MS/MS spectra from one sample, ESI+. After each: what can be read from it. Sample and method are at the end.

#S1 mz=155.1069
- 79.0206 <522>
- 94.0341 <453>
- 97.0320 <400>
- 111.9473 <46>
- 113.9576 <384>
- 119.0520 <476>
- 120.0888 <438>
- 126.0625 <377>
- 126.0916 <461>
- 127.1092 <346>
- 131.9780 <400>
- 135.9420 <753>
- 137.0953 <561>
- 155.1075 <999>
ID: Ion formula probably C9H15O2+. Some main peaks are unassigned, so the spectrum may be mixed. Eluted at 102 s.

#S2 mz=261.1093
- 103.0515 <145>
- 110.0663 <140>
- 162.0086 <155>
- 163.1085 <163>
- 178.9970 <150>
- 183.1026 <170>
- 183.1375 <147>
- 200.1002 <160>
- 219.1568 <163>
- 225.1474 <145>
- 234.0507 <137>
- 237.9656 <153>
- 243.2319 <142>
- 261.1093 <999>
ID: Ion formula probably C13H18NaO4+. This ion alone may not settle the call. Eluted at 123 s.

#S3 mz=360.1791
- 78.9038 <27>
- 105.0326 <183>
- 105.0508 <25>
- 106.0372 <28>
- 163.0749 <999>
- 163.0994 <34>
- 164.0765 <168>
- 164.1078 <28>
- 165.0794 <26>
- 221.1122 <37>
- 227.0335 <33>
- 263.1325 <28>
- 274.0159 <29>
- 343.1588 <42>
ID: The ion is C20H26NO5+. A better scan would help confirm this. Eluted at 123 s.
Annotated peaks: 105.0326: C7H5O+; 163.0749: C10H11O2+

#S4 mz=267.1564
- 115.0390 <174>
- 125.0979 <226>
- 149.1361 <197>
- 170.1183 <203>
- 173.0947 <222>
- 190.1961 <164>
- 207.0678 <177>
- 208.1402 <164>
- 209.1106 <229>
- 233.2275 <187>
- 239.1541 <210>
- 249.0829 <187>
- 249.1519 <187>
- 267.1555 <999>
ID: Ion formula probably C13H24NaO4+. A better scan would help confirm this. Some main peaks are unassigned, so the spectrum may be mixed. Eluted at 103 s.

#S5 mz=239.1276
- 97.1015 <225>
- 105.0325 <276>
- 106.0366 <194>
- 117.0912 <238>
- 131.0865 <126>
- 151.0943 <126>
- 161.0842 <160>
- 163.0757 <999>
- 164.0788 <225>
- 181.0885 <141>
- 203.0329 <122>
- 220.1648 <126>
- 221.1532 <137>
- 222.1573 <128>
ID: Likely formula C13H18O4 ([M+H]+, ion C13H19O4+). Eluted at 145 s.

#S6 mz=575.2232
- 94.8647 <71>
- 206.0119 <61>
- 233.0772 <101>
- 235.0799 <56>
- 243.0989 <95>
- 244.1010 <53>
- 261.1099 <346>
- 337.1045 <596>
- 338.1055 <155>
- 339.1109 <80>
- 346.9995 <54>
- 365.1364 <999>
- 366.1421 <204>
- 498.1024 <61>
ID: Likely formula C31H36O9 ([M+Na]+, ion C31H36NaO9+). Eluted at 159 s.
Annotated peaks: 233.0772: C11H14NaO4+; 243.0989: C13H16NaO3+; 261.1099: C13H18NaO4+; 337.1045: C18H18NaO5+

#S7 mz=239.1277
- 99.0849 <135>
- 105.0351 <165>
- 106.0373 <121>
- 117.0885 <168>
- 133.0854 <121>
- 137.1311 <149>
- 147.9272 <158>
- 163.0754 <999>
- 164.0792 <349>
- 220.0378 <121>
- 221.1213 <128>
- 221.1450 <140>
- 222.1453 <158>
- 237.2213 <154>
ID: Likely formula C13H18O4 ([M+H]+, ion C13H19O4+). Some main peaks are unassigned, so the spectrum may be mixed. Eluted at 181 s.

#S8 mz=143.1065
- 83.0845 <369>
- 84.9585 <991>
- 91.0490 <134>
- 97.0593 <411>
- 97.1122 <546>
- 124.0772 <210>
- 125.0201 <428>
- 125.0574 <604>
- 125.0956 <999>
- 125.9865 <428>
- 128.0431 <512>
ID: Precursor loses H2O to 125.0956, C2H4O2 to 83.0845. Fragments with one fitting formula: 83.0845 C6H11+. No formula scored well. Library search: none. Eluted at 140 s.

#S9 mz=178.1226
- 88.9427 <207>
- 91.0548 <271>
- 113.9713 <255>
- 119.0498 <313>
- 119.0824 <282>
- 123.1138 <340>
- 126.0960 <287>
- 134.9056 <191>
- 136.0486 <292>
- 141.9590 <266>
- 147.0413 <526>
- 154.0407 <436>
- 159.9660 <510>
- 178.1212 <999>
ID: Precursor loses C3H9N to 119.0498. Fragments with one fitting formula: 91.0548 C7H7+. Commonly read as 91.0548 (benzyl or tropylium), though other structures fit. No formula scored well. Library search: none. Eluted at 102 s.

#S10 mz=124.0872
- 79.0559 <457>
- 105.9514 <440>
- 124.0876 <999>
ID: The ion is C6H10N3+. A better scan would help confirm this. Eluted at 182 s.

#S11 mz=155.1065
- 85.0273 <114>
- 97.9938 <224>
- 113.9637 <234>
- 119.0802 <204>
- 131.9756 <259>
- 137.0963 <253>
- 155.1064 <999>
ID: Ion formula probably C9H15O2+. Eluted at 172 s.

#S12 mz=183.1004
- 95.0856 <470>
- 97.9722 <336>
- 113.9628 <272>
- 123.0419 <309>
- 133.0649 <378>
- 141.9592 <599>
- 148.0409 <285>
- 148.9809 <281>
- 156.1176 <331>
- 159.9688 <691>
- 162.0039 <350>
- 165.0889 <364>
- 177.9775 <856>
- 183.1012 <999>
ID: Precursor loses H2O to 165.0889. Fragments with one fitting formula: 95.0856 C7H11+. No formula scored well. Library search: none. Eluted at 170 s.

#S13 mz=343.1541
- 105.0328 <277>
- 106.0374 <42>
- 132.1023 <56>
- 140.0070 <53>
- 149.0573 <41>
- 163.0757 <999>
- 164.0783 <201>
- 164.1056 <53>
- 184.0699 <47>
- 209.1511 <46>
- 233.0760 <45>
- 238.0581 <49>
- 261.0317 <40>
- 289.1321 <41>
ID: Tentatively Di(propylene glycol) dibenzoate, CC(COCC(C)OC(=O)c1ccccc1)OC(=O)c1ccccc1 or a related isomer (C20H22O5, [M+H]+). A better scan would help confirm this. Eluted at 151 s.
Annotated peaks: 105.0328: C7H5O+; 163.0757: C10H11O2+
Possible structures for C20H22O5 [M+H]+ (probability): Di(propylene glycol) dibenzoate, CC(COCC(C)OC(=O)c1ccccc1)OC(=O)c1ccccc1, p=0.39; 3-(3-benzoyloxypropoxy)propyl benzoate, O=C(OCCCOCCCOC(=O)c1ccccc1)c1ccccc1, p=0.07; 2-(2-benzoyloxypropoxy)propyl benzoate, CC(COC(=O)c1ccccc1)OCC(C)OC(=O)c1ccccc1, p=0.06; 3-(2-benzoyloxypropoxy)propyl benzoate, CC(COCCCOC(=O)c1ccccc1)OC(=O)c1ccccc1, p=0.03; none of these, p=0.45

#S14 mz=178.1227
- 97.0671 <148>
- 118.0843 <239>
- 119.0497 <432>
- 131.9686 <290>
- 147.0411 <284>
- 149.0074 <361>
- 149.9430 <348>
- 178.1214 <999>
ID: Ion formula probably C11H16NO+. Eluted at 144 s.

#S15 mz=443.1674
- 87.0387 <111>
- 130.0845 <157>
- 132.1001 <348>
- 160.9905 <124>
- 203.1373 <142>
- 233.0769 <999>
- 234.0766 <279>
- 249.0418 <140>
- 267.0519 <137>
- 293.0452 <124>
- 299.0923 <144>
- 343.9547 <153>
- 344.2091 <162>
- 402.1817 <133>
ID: Ion formula probably C22H28NaO8+. A better scan would help confirm this. Eluted at 175 s.

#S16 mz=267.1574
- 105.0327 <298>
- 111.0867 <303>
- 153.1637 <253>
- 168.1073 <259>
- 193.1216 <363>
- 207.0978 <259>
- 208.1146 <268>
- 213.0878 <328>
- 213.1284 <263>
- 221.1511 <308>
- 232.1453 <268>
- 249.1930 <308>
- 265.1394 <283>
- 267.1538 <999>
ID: Precursor loses CH2O2 to 221.1511. Fragments with one fitting formula: 153.1637 C11H21+. No formula scored well. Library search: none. Eluted at 186 s.

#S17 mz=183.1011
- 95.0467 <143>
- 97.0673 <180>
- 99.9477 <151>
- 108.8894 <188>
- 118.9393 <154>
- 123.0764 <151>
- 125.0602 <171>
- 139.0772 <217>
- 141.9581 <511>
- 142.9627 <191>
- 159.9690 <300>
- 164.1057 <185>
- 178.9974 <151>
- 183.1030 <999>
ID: The ion is C10H15O3+. A better scan would help confirm this. Some main peaks are unassigned, so the spectrum may be mixed. Eluted at 135 s.

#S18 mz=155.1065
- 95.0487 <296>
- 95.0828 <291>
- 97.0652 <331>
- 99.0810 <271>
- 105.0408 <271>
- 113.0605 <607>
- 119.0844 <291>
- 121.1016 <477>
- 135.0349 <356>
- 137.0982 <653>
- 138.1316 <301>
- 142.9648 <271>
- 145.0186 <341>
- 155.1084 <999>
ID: Precursor loses 2 H2O to 119.0844. Fragments with one fitting formula: 121.1016 C9H13+, 113.0605 C6H9O2+, 99.0810 C6H11O+, 97.0652 C6H9O+. No formula scored well. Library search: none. Eluted at 132 s.

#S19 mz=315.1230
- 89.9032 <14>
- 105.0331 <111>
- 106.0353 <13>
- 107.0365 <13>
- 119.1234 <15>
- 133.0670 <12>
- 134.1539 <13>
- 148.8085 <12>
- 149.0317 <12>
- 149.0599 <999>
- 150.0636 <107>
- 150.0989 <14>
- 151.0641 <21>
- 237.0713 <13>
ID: Likely formula C18H18O5 ([M+H]+, ion C18H19O5+). A better scan would help confirm this. Eluted at 154 s.
Annotated peaks: 105.0331: C7H5O+; 149.0599: C9H9O2+
Possible structures for C18H18O5 [M+H]+ (probability): Diethylene glycol dibenzoate, O=C(OCCOCCOC(=O)c1ccccc1)c1ccccc1, p=0.17; none of these, p=0.83

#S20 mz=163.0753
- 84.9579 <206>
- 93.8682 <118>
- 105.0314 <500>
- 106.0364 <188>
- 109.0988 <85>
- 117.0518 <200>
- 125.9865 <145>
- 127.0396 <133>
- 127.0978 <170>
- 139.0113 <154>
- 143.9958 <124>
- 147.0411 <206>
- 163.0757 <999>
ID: Ion formula probably C10H11O2+. A better scan would help confirm this. Some main peaks are unassigned, so the spectrum may be mixed. Eluted at 154 s.

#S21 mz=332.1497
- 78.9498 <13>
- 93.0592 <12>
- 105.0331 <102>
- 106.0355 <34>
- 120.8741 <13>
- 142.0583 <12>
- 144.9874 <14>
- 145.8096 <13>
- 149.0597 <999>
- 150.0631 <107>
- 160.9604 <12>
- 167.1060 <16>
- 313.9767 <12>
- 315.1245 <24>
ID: The ion is C18H22NO5+. A better scan would help confirm this. Eluted at 153 s.
Annotated peaks: 105.0331: C7H5O+; 149.0597: C9H9O2+

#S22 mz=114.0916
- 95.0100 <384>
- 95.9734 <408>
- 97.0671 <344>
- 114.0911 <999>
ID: The ion is C6H12NO+. Eluted at 107 s.

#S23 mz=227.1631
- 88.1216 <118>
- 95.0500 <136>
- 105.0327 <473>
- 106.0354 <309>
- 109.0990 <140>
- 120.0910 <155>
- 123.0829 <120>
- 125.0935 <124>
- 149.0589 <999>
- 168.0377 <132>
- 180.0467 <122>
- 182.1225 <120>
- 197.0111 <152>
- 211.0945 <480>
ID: Ion formula probably C13H23O3+. A better scan would help confirm this. Some main peaks are unassigned, so the spectrum may be mixed. Eluted at 171 s.

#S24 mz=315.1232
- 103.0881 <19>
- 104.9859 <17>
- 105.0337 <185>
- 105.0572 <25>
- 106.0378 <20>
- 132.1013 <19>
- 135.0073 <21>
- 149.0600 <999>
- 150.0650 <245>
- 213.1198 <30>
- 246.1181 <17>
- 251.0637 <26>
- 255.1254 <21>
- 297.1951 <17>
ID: Likely formula C18H18O5 ([M+H]+, ion C18H19O5+). A better scan would help confirm this. Eluted at 190 s.
Annotated peaks: 105.0337: C7H5O+; 149.0600: C9H9O2+
Possible structures for C18H18O5 [M+H]+ (probability): Diethylene glycol dibenzoate, O=C(OCCOCCOC(=O)c1ccccc1)c1ccccc1, p=0.33; none of these, p=0.67

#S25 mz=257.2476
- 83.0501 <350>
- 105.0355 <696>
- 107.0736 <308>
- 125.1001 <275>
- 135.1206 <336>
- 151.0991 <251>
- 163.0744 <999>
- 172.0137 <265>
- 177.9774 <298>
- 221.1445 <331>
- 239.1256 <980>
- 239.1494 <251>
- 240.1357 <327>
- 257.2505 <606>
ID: No formula scored well. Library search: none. Eluted at 132 s.

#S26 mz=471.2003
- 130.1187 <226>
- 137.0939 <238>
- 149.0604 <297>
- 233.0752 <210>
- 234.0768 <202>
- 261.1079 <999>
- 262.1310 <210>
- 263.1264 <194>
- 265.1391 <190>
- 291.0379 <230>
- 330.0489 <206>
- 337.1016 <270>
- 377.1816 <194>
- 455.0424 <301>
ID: Ion formula probably C24H32NaO8+. Some main peaks are unassigned, so the spectrum may be mixed. Eluted at 112 s.

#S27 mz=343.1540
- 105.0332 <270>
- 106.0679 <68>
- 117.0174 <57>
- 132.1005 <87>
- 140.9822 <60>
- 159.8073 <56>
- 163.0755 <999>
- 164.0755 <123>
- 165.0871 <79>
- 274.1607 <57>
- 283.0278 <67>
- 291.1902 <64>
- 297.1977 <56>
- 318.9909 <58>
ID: Tentatively Di(propylene glycol) dibenzoate, CC(COCC(C)OC(=O)c1ccccc1)OC(=O)c1ccccc1 (C20H22O5, [M+H]+). Eluted at 117 s.
Annotated peaks: 105.0332: C7H5O+; 117.0174: C4H5O4+; 163.0755: C10H11O2+
Possible structures for C20H22O5 [M+H]+ (probability): Di(propylene glycol) dibenzoate, CC(COCC(C)OC(=O)c1ccccc1)OC(=O)c1ccccc1, p=0.54; 2-(2-benzoyloxypropoxy)propyl benzoate, CC(COC(=O)c1ccccc1)OCC(C)OC(=O)c1ccccc1, p=0.09; 3-(3-benzoyloxypropoxy)propyl benzoate, O=C(OCCCOCCCOC(=O)c1ccccc1)c1ccccc1, p=0.06; none of these, p=0.31

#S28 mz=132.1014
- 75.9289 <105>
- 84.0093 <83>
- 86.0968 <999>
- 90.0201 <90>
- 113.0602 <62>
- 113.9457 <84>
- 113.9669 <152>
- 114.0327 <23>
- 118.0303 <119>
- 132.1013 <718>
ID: Tentatively Leucine, CC(C)CC(N)C(=O)O or a related isomer (C6H13NO2, [M+H]+). Likely class: Carboxylic acids and derivatives. A better scan would help confirm this. Eluted at 159 s.
Annotated peaks: 86.0968: C5H12N+ (CH2O2 lost); 132.1013: C6H14NO2+ (precursor)
Possible structures for C6H13NO2 [M+H]+ (probability): Leucine, CC(C)CC(N)C(=O)O, p=0.51; Isoleucine, CCC(C)C(N)C(=O)O, p=0.06; none of these, p=0.43

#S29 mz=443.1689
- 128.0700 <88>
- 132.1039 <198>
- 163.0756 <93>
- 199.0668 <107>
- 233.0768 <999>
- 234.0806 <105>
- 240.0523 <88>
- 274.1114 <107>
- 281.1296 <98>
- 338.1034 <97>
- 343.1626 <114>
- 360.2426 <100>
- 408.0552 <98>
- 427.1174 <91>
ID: Ion formula probably C22H28NaO8+. Eluted at 126 s.

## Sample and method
Sample origin: Homo sapiens
Mass spectrometer: maXis
Preparation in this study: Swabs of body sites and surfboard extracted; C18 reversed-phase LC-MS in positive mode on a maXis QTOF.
Sample metadata: material: skin swab: Naval; method: C18 reversed phase, positive mode, maXis
Dataset: Surferbiome Ireland
Keywords: surfer, american gut
MassIVE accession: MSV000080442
